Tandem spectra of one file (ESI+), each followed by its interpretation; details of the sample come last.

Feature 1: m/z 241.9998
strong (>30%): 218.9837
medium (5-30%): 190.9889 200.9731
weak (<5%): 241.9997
Reads as inorganic or metal-containing ion. RT 0.6 min.

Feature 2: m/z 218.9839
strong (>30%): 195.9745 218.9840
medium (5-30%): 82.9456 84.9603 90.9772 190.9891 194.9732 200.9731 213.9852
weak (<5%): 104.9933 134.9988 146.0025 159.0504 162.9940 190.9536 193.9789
Reads as inorganic or metal-containing ion. RT 0.6 min.

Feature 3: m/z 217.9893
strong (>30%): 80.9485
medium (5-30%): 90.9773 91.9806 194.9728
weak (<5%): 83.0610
Reads as inorganic or metal-containing ion. RT 0.6 min.

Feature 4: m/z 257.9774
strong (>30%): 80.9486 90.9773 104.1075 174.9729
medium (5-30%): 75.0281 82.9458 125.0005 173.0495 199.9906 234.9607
Reads as inorganic or metal-containing ion. RT 0.6 min.

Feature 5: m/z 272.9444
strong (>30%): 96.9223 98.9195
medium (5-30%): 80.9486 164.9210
Reads as inorganic or metal-containing ion. RT 0.6 min.

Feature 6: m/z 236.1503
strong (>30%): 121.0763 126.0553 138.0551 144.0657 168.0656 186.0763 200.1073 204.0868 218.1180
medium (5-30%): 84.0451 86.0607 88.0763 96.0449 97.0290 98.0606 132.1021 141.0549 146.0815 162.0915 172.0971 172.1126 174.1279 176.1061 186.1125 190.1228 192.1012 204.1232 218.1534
By mass alone: 174.1279 C12H16N+, 146.0815 C6H12NO3+, 121.0763 C7H9N2+, 88.0763 C4H10NO+, 86.0607 C4H8NO+. Formula: undetermined. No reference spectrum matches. RT 0.6 min.

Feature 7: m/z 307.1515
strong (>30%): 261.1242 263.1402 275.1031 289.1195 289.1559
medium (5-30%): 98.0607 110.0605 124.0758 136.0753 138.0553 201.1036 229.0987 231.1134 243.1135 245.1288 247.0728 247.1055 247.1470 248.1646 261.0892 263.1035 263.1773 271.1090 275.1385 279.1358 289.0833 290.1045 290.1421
Best ion formula, uncertain: C12H23N2O7+. The call may need more than this one scan. RT 0.6 min.

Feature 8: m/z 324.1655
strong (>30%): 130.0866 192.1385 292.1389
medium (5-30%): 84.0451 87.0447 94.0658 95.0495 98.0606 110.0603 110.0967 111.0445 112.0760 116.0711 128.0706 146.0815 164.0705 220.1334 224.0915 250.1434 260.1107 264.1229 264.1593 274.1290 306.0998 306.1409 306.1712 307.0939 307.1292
Ion C13H26NO8+, likely [M+H]+ of C13H25NO8; structure open. RT 0.6 min.
Peak formulas, by exact mass: m/z 84.0451 C4H6NO+ | m/z 87.0447 C4H7O2+ | m/z 94.0658 C6H8N+ | m/z 95.0495 C6H7O+ | m/z 98.0606 C5H8NO+ | m/z 110.0603 C6H8NO+ | m/z 110.0967 C7H12N+ | m/z 111.0445 C6H7O2+ | m/z 112.0760 C6H10NO+ | m/z 116.0711 C5H10NO2+ | m/z 128.0706 C6H10NO2+ | m/z 130.0866 C6H12NO2+ | m/z 146.0815 C6H12NO3+ | m/z 164.0705 C9H10NO2+ | m/z 192.1385 C12H18NO+ | m/z 274.1290 C12H20NO6+ (loss of CH6O2) | m/z 292.1389 C12H22NO7+ (loss of CH4O)

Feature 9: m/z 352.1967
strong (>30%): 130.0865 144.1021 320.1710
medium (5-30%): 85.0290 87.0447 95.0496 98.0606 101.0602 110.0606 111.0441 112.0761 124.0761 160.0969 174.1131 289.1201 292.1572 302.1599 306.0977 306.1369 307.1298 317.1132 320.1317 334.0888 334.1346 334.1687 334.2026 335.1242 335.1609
Ion C15H30NO8+, likely [M+H]+ of C15H29NO8; structure open. Likely class: Organooxygen compounds. This scan alone may not settle the call. RT 0.6 min.
Peak formulas, by exact mass: m/z 85.0290 C4H5O2+ | m/z 87.0447 C4H7O2+ | m/z 95.0496 C6H7O+ | m/z 98.0606 C5H8NO+ | m/z 101.0602 C5H9O2+ | m/z 110.0606 C6H8NO+ | m/z 111.0441 C6H7O2+ | m/z 112.0761 C6H10NO+ | m/z 124.0761 C7H10NO+ | m/z 130.0865 C6H12NO2+ | m/z 144.1021 C7H14NO2+ | m/z 160.0969 C7H14NO3+ | m/z 174.1131 C8H16NO3+ | m/z 302.1599 C14H24NO6+ (loss of CH6O2) | m/z 320.1710 C14H26NO7+ (loss of CH4O)

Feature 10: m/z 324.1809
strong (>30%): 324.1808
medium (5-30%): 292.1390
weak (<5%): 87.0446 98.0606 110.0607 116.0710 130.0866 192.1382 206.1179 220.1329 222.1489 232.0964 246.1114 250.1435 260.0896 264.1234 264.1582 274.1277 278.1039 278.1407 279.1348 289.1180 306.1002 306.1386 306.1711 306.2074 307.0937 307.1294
Composition C17H26NO5+; not identified further. Another ion of the same compound would help confirm this. RT 0.7 min.

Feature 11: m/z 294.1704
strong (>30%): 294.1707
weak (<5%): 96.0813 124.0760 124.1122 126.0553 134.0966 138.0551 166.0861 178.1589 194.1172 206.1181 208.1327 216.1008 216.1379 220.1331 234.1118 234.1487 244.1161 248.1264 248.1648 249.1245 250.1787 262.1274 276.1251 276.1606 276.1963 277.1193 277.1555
Composition C16H24NO4+; not identified further. RT 0.7 min.
Peak formulas, by exact mass: m/z 96.0813 C6H10N+ | m/z 124.0760 C7H10NO+ | m/z 124.1122 C8H14N+ | m/z 126.0553 C6H8NO2+ | m/z 134.0966 C9H12N+ | m/z 138.0551 C7H8NO2+ | m/z 166.0861 C9H12NO2+ | m/z 178.1589 C12H20N+ | m/z 206.1181 C12H16NO2+ (loss of C4H8O2) | m/z 220.1331 C13H18NO2+ (loss of C3H6O2) | m/z 234.1487 C14H20NO2+ (loss of C2H4O2) | m/z 248.1648 C15H22NO2+ (loss of CH2O2) | m/z 276.1606 C16H22NO3+ (loss of H2O) | m/z 294.1707 precursor

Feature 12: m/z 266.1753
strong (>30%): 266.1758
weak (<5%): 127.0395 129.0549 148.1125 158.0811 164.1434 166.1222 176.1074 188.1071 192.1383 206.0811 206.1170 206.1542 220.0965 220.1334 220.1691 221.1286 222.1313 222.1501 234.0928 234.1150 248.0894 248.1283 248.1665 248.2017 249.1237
Best ion formula, uncertain: C15H24NO3+. RT 0.7 min.

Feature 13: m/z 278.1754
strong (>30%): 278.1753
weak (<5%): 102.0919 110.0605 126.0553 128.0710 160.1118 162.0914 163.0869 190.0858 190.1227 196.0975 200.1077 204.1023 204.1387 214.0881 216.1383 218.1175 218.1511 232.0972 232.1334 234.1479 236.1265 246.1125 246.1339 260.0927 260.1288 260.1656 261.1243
Best ion formula, uncertain: C16H24NO3+. RT 0.7 min.
Peak formulas, by exact mass: m/z 102.0919 C5H12NO+ | m/z 110.0605 C6H8NO+ | m/z 126.0553 C6H8NO2+ | m/z 128.0710 C6H10NO2+ | m/z 160.1118 C11H14N+ | m/z 162.0914 C10H12NO+ | m/z 190.1227 C12H16NO+ (loss of C4H8O2) | m/z 196.0975 C10H14NO3+ (loss of C6H10) | m/z 200.1077 C13H14NO+ (loss of C3H10O2) | m/z 204.1023 C12H14NO2+ (loss of C4H10O) | m/z 204.1387 C13H18NO+ (loss of C3H6O2) | m/z 216.1383 C14H18NO+ (loss of C2H6O2) | m/z 218.1175 C13H16NO2+ (loss of C3H8O) | m/z 232.1334 C14H18NO2+ (loss of C2H6O) | m/z 260.1656 C16H22NO2+ (loss of H2O) | m/z 278.1753 precursor

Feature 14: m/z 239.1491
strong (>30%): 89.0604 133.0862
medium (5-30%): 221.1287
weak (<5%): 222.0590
Likely pentaethylene glycol, OCCOCCOCCOCCOCCO (C10H22O6, [M+H]+). Likely class: Organooxygen compounds. RT 0.7 min.
Peak formulas, by exact mass: m/z 89.0604 C4H9O2+ | m/z 133.0862 C6H13O3+
Chance of each structure for C10H22O6 [M+H]+: pentaethylene glycol, OCCOCCOCCOCCOCCO 0.83 | something else 0.17

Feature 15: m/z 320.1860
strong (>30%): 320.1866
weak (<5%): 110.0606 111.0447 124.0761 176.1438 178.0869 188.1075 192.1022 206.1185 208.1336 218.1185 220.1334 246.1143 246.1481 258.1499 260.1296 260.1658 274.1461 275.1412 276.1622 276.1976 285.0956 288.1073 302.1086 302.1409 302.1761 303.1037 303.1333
Ion C18H26NO4+, likely [M+H]+ of C18H25NO4; structure open. RT 0.7 min.
Peak formulas, by exact mass: m/z 110.0606 C6H8NO+ | m/z 111.0447 C6H7O2+ | m/z 124.0761 C7H10NO+ | m/z 176.1438 C12H18N+ | m/z 178.0869 C10H12NO2+ | m/z 188.1075 C12H14NO+ | m/z 192.1022 C11H14NO2+ | m/z 206.1185 C12H16NO2+ | m/z 208.1336 C12H18NO2+ | m/z 218.1185 C13H16NO2+ | m/z 220.1334 C13H18NO2+ | m/z 246.1143 C14H16NO3+ (loss of C4H10O) | m/z 258.1499 C16H20NO2+ (loss of C2H6O2) | m/z 260.1296 C15H18NO3+ (loss of C3H8O) | m/z 260.1658 C16H22NO2+ (loss of C2H4O2) | m/z 274.1461 C16H20NO3+ (loss of C2H6O) | m/z 276.1976 C17H26NO2+ (loss of CO2) | m/z 302.1761 C18H24NO3+ (loss of H2O) | m/z 320.1866 precursor
Chance of each structure for C18H25NO4 [M+H]+: CC1=CC2(CCCCN3C(C4CC(C)C(=O)O4)CCC32)OC1=O 0.20 | something else 0.80

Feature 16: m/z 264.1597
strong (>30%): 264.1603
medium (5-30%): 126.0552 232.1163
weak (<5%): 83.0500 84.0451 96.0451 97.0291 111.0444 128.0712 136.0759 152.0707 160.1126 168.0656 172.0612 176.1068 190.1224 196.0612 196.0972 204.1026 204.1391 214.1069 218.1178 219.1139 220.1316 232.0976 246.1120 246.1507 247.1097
Best ion formula, uncertain: C15H22NO3+. RT 0.7 min.
Peak formulas, by exact mass: m/z 83.0500 C5H7O+ | m/z 84.0451 C4H6NO+ | m/z 96.0451 C5H6NO+ | m/z 97.0291 C5H5O2+ | m/z 111.0444 C6H7O2+ | m/z 126.0552 C6H8NO2+ | m/z 128.0712 C6H10NO2+ | m/z 136.0759 C8H10NO+ | m/z 152.0707 C8H10NO2+ | m/z 160.1126 C11H14N+ | m/z 168.0656 C8H10NO3+ (loss of C7H12) | m/z 176.1068 C11H14NO+ (loss of C4H8O2) | m/z 190.1224 C12H16NO+ (loss of C3H6O2) | m/z 196.0972 C10H14NO3+ (loss of C5H8) | m/z 204.1026 C12H14NO2+ (loss of C3H8O) | m/z 204.1391 C13H18NO+ (loss of C2H4O2) | m/z 218.1178 C13H16NO2+ (loss of C2H6O) | m/z 246.1507 C15H20NO2+ (loss of H2O) | m/z 264.1603 precursor

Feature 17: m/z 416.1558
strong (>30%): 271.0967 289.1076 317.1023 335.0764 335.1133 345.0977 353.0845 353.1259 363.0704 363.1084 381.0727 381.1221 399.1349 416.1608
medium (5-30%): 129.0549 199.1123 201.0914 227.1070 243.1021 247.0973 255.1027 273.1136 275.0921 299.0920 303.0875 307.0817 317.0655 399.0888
Ion C18H26NO10+, likely [M+NH4]+ of C18H22O10; structure open. RT 0.7 min.
Peak formulas, by exact mass: m/z 129.0549 C6H9O3+ | m/z 199.1123 C14H15O+ | m/z 201.0914 C13H13O2+ | m/z 227.1070 C15H15O2+ | m/z 243.1021 C15H15O3+ | m/z 247.0973 C14H15O4+ | m/z 255.1027 C16H15O3+ | m/z 271.0967 C16H15O4+ | m/z 273.1136 C16H17O4+ | m/z 275.0921 C15H15O5+ | m/z 289.1076 C16H17O5+ | m/z 299.0920 C17H15O5+ | m/z 303.0875 C16H15O6+ | m/z 307.0817 C15H15O7+ | m/z 317.0655 C16H13O7+ (loss of C2H13NO3) | m/z 317.1023 C17H17O6+ (loss of CH9NO4) | m/z 335.0764 C16H15O8+ (loss of C2H11NO2) | m/z 335.1133 C17H19O7+ (loss of CH7NO3) | m/z 345.0977 C18H17O7+ (loss of H9NO3) | m/z 353.1259 C17H21O8+ (loss of CH5NO2) | m/z 363.1084 C18H19O8+ (loss of 2 H2O + NH3) | m/z 416.1608 precursor

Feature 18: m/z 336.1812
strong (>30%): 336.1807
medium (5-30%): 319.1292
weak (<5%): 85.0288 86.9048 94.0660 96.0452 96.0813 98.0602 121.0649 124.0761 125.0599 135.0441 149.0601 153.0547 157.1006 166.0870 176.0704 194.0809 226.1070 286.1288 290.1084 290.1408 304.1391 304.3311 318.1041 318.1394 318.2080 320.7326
Best ion formula, uncertain: C18H26NO5+. The call may need more than this one scan. RT 0.7 min.
Peak formulas, by exact mass: m/z 85.0288 C4H5O2+ | m/z 94.0660 C6H8N+ | m/z 96.0452 C5H6NO+ | m/z 96.0813 C6H10N+ | m/z 98.0602 C5H8NO+ | m/z 121.0649 C8H9O+ | m/z 124.0761 C7H10NO+ | m/z 125.0599 C7H9O2+ | m/z 135.0441 C8H7O2+ | m/z 149.0601 C9H9O2+ | m/z 153.0547 C8H9O3+ | m/z 166.0870 C9H12NO2+ | m/z 176.0704 C10H10NO2+ | m/z 290.1408 C16H20NO4+ (loss of C2H6O) | m/z 336.1807 precursor
Chance of each structure for C18H25NO5 [M+H]+: alpha-CEHC glycine, Cc1c(C)c2c(c(C)c1O)CCC(C)(CCC(=O)NCC(=O)O)O2 0.26 | something else 0.74

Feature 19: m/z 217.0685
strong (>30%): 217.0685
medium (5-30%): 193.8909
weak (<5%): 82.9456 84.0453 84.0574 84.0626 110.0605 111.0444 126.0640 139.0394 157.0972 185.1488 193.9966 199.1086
Best ion formula, uncertain: C7H14NaO6+. Another ion of the same compound would help confirm this. RT 0.7 min.

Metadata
Source given for the study: environmental samples
Instrument: Q Exactive
Preparation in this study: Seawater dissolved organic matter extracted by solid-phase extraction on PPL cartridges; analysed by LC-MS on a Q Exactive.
Material: seawater dissolved organic matter
Setting: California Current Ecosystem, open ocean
Extract: solid-phase extraction, PPL cartridge
Study: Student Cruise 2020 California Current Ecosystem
